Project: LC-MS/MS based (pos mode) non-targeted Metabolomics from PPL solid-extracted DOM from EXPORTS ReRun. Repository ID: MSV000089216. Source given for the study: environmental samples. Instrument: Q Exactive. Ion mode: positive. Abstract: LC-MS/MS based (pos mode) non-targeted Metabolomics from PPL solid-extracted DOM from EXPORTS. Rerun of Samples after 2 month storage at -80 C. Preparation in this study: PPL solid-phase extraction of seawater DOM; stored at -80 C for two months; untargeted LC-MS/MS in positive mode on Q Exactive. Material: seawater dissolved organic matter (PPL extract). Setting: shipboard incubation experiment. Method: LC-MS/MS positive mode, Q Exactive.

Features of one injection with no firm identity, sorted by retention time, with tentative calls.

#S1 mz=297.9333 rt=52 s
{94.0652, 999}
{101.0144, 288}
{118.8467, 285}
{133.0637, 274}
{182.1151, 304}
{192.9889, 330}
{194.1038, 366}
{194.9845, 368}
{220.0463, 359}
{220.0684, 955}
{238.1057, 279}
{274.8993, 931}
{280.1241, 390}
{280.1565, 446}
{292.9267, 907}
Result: Likely inorganic or metal-containing ion. This scan alone may not settle the call.

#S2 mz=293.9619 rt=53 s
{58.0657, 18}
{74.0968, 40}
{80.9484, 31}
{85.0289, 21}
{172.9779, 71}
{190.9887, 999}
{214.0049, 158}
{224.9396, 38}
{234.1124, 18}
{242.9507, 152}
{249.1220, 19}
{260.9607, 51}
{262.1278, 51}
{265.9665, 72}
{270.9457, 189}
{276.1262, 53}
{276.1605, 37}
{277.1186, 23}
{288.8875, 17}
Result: Likely inorganic or metal-containing ion.

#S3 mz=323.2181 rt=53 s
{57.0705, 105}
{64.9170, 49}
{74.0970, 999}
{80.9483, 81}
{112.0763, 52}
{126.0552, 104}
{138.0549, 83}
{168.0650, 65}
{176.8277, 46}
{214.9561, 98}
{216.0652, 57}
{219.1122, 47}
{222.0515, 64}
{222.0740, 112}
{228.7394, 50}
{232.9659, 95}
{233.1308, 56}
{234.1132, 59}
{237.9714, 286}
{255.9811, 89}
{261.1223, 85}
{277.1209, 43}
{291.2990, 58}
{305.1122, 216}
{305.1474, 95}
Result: Low-mass fragments fit 112.0763 C6H10NO+, 74.0970 C4H12N+, 57.0705 C4H9+.

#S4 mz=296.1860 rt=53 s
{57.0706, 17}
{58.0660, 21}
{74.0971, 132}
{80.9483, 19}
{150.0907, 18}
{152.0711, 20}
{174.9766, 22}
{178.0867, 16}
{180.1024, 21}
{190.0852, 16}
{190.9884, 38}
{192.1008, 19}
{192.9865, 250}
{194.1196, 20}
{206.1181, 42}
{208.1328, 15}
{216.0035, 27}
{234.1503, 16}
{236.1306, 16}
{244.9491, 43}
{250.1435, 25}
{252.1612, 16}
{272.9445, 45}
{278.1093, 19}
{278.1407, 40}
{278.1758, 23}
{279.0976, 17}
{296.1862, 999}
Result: Tentative composition C16H26NO4+. This scan alone may not settle the call.

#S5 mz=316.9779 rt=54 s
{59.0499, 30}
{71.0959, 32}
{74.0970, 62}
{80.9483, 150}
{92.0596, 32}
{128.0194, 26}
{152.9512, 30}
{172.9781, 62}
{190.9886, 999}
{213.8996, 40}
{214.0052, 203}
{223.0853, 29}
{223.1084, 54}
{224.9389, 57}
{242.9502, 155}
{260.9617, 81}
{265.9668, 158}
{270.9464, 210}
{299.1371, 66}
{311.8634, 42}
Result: Likely inorganic or metal-containing ion.

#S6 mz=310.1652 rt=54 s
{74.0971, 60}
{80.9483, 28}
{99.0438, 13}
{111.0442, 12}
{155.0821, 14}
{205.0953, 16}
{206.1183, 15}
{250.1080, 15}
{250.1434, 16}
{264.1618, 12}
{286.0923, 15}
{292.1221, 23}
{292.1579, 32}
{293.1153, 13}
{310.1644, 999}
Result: Tentative composition C16H24NO5+. This scan alone may not settle the call.

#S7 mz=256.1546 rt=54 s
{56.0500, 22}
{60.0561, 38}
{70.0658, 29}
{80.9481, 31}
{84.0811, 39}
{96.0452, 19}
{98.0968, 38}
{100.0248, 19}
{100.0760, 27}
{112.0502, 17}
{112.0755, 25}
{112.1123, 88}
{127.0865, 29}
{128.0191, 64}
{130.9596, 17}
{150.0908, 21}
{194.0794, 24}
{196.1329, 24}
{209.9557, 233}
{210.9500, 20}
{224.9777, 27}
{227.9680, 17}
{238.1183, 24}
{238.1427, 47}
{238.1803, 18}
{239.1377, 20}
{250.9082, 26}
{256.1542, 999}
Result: Tentative composition C13H22NO4+. This scan alone may not settle the call.

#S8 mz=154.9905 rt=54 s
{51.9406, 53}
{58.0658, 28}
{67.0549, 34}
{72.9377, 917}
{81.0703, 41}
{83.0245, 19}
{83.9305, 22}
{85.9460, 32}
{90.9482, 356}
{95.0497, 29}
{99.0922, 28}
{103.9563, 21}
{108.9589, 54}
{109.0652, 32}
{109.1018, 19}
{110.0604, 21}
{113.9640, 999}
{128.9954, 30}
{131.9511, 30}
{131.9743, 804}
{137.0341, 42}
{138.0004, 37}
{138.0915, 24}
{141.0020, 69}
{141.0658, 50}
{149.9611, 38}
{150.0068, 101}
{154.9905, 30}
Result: Likely inorganic or metal-containing ion.
